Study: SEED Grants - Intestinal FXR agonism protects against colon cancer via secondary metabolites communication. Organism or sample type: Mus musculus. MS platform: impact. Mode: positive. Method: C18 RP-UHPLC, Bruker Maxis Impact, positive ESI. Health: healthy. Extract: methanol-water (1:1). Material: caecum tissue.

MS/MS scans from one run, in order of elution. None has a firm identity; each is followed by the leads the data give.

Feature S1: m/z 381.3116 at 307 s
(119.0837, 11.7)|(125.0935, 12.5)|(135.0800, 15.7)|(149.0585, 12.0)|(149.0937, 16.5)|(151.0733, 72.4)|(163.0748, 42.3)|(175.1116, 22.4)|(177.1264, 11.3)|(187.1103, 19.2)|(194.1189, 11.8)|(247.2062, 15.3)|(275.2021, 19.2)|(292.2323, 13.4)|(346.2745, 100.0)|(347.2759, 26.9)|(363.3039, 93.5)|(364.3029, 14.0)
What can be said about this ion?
The ion is C22H41N2O3+. A better scan would help confirm this.

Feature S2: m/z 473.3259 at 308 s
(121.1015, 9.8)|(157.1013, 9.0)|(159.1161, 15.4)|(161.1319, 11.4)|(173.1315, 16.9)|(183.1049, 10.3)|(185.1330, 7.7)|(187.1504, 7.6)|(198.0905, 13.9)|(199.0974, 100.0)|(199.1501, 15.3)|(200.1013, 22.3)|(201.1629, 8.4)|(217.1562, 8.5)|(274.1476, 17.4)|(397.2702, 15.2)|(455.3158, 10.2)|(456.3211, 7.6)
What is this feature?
The ion is C29H45O5+. A better scan would help confirm this.

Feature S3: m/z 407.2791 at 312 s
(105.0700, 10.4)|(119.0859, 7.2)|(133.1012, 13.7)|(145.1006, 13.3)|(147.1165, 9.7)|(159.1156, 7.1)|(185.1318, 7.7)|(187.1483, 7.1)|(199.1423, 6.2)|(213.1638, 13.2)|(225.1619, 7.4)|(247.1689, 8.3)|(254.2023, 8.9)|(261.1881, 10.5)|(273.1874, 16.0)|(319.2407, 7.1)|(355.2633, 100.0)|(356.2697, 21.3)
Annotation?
Tentative composition C24H39O5+.

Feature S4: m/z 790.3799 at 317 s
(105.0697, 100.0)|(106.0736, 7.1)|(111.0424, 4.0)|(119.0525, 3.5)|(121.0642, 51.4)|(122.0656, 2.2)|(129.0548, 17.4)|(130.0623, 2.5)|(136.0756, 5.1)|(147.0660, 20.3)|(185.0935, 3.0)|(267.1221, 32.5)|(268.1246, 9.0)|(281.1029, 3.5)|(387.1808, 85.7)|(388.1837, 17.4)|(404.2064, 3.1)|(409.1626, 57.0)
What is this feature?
Tentative composition C44H56NO12+. Another ion of the same compound would help confirm this. Confidence 0.71.
Fragment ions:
- m/z 105.0697 C8H9+
- m/z 121.0642 C8H9O+
- m/z 129.0548 C6H9O3+
- m/z 136.0756 C8H10NO+
- m/z 267.1221 C14H19O5+
- m/z 387.1808 C22H27O6+
- m/z 409.1626 C24H25O6+

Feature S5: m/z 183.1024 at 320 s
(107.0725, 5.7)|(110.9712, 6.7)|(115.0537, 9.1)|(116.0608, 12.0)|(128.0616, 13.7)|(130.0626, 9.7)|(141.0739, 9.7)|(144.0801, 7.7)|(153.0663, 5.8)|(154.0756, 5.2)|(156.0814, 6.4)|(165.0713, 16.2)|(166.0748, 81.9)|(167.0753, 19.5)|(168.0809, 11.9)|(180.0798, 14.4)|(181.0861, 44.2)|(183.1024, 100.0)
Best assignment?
The ion is C10H15O3+. Possibly formed in the source.

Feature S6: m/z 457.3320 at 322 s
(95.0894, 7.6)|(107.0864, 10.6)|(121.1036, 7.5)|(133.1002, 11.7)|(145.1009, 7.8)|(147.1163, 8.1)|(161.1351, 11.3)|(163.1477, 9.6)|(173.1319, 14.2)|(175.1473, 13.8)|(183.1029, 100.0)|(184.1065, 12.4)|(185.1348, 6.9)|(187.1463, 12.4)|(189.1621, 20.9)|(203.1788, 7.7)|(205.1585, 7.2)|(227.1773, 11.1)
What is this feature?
The ion is C29H45O4+. A better scan would help confirm this.

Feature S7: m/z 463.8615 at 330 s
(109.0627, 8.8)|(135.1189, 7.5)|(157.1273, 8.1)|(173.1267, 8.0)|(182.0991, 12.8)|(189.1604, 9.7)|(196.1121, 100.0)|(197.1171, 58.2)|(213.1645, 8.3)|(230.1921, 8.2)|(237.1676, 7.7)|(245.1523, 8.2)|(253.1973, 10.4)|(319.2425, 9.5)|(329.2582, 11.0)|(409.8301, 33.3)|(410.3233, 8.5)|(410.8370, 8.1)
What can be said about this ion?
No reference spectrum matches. No confident formula. Neutral losses: 3 H2O to 409.8301.

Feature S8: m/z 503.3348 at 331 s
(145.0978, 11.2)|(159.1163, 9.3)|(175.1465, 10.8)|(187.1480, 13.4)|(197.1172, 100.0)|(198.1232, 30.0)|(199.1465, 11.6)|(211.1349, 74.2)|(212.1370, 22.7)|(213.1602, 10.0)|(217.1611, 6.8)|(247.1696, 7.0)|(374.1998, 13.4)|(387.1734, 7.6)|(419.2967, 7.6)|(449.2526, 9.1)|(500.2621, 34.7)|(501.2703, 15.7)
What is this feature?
Tentative composition C30H47O6+. A better scan would help confirm this.

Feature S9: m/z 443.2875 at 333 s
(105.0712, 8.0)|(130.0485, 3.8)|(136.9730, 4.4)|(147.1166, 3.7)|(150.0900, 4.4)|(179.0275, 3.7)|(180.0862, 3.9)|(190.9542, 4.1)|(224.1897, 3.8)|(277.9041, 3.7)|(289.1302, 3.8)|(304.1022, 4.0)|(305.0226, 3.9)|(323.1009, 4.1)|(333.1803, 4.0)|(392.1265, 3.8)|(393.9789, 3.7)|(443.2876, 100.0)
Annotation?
Tentative composition C24H40N2NaO4+. Another ion of the same compound would help confirm this.

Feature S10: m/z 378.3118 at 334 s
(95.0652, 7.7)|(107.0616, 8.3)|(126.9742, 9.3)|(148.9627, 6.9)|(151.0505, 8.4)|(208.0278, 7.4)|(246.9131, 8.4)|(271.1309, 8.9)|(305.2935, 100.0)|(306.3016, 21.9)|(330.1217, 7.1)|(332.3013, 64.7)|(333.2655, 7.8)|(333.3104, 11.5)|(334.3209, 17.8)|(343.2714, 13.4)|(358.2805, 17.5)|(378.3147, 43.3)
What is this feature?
Tentative composition C22H40N3O2+. Confidence 0.54.
Fragment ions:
- m/z 151.0505 C7H7N2O2+
- m/z 305.2935 C20H37N2+ loss of C2H3NO2
- m/z 334.3209 C21H40N3+ loss of CO2
- m/z 378.3147 C22H40N3O2+ precursor

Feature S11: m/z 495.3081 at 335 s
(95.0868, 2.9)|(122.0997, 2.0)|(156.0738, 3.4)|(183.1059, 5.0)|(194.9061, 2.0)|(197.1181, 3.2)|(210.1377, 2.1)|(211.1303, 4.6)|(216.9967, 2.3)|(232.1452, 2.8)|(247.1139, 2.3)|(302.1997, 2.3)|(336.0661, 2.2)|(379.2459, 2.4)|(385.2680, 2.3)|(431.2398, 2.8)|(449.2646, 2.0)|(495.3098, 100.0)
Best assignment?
The ion is C29H44NaO5+. Another ion of the same compound would help confirm this.

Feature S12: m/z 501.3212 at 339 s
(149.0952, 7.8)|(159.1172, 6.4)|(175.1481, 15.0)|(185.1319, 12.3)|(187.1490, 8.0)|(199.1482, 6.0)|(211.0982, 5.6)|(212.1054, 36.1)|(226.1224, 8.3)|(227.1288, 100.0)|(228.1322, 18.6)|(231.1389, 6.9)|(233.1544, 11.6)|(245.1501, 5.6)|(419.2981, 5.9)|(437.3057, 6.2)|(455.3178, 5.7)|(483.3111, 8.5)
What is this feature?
The ion is C30H45O6+. A better scan would help confirm this.

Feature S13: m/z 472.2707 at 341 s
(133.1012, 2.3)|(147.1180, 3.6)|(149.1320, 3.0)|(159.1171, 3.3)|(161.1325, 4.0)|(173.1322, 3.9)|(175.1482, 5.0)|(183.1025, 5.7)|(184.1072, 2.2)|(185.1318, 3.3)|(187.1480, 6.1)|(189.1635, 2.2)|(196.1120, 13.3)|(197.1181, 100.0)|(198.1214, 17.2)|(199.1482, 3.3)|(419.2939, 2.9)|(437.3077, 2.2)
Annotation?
Tentative composition C27H38NO6+. A better scan would help confirm this.

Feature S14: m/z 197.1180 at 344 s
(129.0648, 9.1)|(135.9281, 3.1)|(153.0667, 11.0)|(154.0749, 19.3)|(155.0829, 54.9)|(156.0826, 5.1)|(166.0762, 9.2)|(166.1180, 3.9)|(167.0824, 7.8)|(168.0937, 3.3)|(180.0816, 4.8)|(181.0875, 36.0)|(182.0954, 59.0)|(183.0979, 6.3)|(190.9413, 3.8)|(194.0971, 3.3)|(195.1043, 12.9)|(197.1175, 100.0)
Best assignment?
The ion is C11H17O3+. Possibly formed in the source.

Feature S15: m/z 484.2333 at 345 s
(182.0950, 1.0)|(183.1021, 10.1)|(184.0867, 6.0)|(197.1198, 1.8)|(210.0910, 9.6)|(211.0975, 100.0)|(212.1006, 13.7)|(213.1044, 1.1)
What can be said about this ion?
Tentatively CN(C(=O)Oc1cccc(-c2ccc(N3CCOCC3)cc2)c1)C1(c2ccnc(C#N)n2)CCCC1 or a related isomer (C28H29N5O3, [M+H]+). Confidence 0.51.
Fragment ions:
- m/z 183.1021 C10H15O3+
- m/z 184.0867 C11H10N3+
- m/z 210.0910 C14H12NO+
- m/z 211.0975 C12H11N4+

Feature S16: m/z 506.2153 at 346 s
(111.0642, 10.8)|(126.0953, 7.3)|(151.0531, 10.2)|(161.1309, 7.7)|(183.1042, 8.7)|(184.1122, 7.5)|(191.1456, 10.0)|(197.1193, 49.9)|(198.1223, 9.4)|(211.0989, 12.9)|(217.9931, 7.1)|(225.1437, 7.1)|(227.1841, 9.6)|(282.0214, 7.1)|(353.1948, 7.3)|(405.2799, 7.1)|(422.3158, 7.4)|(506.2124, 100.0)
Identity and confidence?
Tentative composition C28H29N5NaO3+. Another ion of the same compound would help confirm this.

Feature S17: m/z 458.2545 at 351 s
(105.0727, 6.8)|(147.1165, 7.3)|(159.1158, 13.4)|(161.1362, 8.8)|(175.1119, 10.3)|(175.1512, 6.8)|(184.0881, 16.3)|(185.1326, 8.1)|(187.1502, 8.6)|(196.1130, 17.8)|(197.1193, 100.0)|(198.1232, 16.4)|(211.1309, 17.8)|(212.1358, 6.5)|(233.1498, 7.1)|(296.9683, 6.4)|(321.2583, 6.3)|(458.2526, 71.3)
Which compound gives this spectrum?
Tentative composition C26H36NO6+. A better scan would help confirm this. Confidence 0.75.
Fragment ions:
- m/z 147.1165 C11H15+
- m/z 159.1158 C12H15+
- m/z 175.1119 C12H15O+
- m/z 184.0881 C13H12O+•
- m/z 185.1326 C14H17+
- m/z 197.1193 C14H15N+•
- m/z 321.2583 C24H33+
- m/z 458.2526 C26H36NO6+ precursor

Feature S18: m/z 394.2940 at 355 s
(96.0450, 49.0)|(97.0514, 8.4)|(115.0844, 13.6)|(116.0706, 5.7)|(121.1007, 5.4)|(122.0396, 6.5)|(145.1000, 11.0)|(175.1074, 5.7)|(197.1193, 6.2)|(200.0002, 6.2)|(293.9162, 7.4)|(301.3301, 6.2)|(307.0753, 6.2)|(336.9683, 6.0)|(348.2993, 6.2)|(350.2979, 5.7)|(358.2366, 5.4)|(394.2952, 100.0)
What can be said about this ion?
Tentative composition C23H40NO4+. A better scan would help confirm this.

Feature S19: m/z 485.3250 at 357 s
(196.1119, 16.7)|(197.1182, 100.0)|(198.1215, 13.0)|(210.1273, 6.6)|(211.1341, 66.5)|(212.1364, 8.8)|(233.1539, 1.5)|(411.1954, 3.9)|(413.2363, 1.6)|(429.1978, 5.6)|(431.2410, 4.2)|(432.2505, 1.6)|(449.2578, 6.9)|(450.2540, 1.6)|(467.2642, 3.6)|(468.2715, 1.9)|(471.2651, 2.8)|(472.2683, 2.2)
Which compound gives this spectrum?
The ion is C30H45O5+. A better scan would help confirm this.

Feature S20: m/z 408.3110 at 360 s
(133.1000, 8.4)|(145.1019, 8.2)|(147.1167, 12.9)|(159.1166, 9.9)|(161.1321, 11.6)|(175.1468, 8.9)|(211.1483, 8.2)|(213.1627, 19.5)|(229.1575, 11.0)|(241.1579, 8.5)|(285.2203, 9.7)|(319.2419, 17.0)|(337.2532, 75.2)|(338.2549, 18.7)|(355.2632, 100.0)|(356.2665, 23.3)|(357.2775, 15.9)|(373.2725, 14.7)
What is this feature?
Tentatively 7alpha-hydroxy-3-oxo-5beta-cholan-24-oate, CC(CCC(=O)O)C1CCC2C3C(O)CC4CC(=O)CCC4(C)C3CCC12C or a related isomer (C24H38O4, [M+NH4]+). Class: Steroids and steroid derivatives. Confidence 0.67.
Fragment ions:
- m/z 133.1000 C10H13+
- m/z 147.1167 C11H15+
- m/z 159.1166 C12H15+
- m/z 161.1321 C12H17+
- m/z 211.1483 C16H19+
- m/z 213.1627 C16H21+
- m/z 319.2419 C24H31+ loss of H11NO4
- m/z 337.2532 C24H33O+ loss of H9NO3
- m/z 355.2632 C24H35O2+ loss of 2 H2O + NH3
- m/z 373.2725 C24H37O3+ loss of H2O + NH3
Ranked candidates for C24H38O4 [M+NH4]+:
- 7alpha-hydroxy-3-oxo-5beta-cholan-24-oate, CC(CCC(=O)O)C1CCC2C3C(O)CC4CC(=O)CCC4(C)C3CCC12C, p=0.41
- 12alpha-hydroxy-3-oxo-5beta-cholan-24-oate, CC(CCC(=O)O)C1CCC2C3CCC4CC(=O)CCC4(C)C3CC(O)C12C, p=0.24
- 3beta-Hydroxy-11-oxo-5beta-cholan-24-oic Acid, CC(CCC(=O)O)C1CCC2C3CCC4CC(O)CCC4(C)C3C(=O)CC12C, p=0.06
- CC(CCC(=O)O)C1CCC2C3CC(=O)C4CC(O)CCC4(C)C3CCC12C, p=0.05
- something else, p=0.24

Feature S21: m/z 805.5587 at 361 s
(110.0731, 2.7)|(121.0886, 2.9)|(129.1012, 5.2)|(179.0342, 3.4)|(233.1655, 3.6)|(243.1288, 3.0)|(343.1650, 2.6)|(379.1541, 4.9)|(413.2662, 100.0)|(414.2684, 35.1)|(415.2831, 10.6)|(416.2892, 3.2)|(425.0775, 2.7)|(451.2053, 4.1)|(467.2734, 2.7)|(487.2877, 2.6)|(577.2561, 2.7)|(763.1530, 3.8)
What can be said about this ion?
Tentative composition C48H78NaO8+. Another ion of the same compound would help confirm this. Confidence 0.73.
Fragment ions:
- m/z 379.1541 C23H23O5+

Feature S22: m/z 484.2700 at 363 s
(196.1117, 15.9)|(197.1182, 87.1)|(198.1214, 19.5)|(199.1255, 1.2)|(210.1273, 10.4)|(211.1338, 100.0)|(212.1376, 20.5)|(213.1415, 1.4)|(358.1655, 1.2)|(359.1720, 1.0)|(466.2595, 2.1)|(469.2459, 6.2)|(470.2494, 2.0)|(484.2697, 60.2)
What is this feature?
Tentative composition C31H35N2O3+. The selected precursor is its M+1 isotope peak.

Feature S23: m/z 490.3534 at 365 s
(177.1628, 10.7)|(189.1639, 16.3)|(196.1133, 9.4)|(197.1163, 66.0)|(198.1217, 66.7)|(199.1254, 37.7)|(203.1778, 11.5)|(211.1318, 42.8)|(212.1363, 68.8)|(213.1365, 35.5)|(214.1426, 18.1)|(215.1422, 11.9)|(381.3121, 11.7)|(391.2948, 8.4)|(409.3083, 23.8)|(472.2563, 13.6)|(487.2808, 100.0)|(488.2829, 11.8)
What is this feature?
Tentative composition C29H48NO5+. A better scan would help confirm this. Some main peaks are unassigned, so the spectrum may be mixed.

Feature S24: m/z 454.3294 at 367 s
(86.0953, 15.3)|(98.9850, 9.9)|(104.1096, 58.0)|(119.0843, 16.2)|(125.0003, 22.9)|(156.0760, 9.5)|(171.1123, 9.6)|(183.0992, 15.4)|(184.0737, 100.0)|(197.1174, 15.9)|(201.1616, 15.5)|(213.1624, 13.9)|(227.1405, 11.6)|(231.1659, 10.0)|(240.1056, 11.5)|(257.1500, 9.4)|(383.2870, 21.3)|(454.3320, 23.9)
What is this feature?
A weak lead: LPC O-14:0, C22H48NO6P, [M+H]+. Confidence 0.59.
Fragment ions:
- m/z 98.9850 H4O4P+
- m/z 119.0843 C9H11+
- m/z 125.0003 C2H6O4P+
- m/z 184.0737 C5H15NO4P+
- m/z 197.1174 C11H17O3+
- m/z 213.1624 C16H21+
- m/z 227.1405 C9H24O4P+
- m/z 257.1500 C10H26O5P+
- m/z 454.3320 C22H49NO6P+ precursor

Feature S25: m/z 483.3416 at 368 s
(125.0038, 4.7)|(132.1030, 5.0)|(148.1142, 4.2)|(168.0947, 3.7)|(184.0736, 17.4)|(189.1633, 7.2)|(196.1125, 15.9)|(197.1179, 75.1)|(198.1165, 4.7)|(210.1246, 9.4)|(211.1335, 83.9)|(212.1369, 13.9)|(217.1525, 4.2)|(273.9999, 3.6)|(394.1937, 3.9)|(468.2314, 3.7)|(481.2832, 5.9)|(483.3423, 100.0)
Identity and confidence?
Tentative composition C29H48NaO4+. A better scan would help confirm this. Confidence 0.71.
Fragment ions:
- m/z 184.0736 C9H12O4+•
- m/z 189.1633 C14H21+
- m/z 210.1246 C12H18O3+•
- m/z 211.1335 C12H19O3+
- m/z 483.3423 C29H48NaO4+ precursor
